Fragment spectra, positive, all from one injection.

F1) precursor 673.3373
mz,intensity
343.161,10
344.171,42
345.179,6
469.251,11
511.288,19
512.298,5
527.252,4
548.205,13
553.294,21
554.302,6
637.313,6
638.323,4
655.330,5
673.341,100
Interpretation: Likely formula C32H50N4O10 ([M+Na]+, ion C32H50N4NaO10+). Class: Carboxylic acids and derivatives. This ion alone may not settle the call. tR 238 s.
Peak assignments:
m/z 553.294 C31H41N2O7+
m/z 554.302 C25H45N3NaO9+
m/z 655.330 C32H48N4NaO9+ (loss of H2O)
m/z 673.341 precursor

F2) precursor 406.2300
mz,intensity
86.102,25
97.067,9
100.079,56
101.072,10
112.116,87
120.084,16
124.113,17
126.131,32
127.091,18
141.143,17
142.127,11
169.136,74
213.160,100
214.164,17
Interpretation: Low-mass fragments fit 124.113 C8H14N+. Formula: undetermined. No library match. tR 242 s.

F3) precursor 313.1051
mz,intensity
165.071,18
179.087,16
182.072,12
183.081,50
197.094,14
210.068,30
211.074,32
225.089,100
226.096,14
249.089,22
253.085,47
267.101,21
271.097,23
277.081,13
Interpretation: Likely formula C18H16O5 ([M+H]+, ion C18H17O5+). This scan alone may not settle the call. tR 242 s.
Peak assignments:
m/z 165.071 C13H9+
m/z 179.087 C14H11+
m/z 182.072 C13H10O+•
m/z 183.081 C13H11O+
m/z 210.068 C14H10O2+•
m/z 253.085 C16H13O3+ (loss of C2H4O2)
m/z 267.101 C17H15O3+ (loss of CH2O2)
m/z 271.097 C16H15O4+ (loss of C2H2O)

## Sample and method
Organism: Mus musculus
Mass spectrometer: maXis 4G
Preparation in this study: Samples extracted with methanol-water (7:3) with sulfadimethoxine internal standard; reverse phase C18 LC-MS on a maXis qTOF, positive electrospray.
Extract: methanol-water (7:3)
Treatment: phenylalanocholic, leucocholic and tyrosocholic acid gavage
Time: time point 1
Material: feces
Study: Bile acids gavage experiment
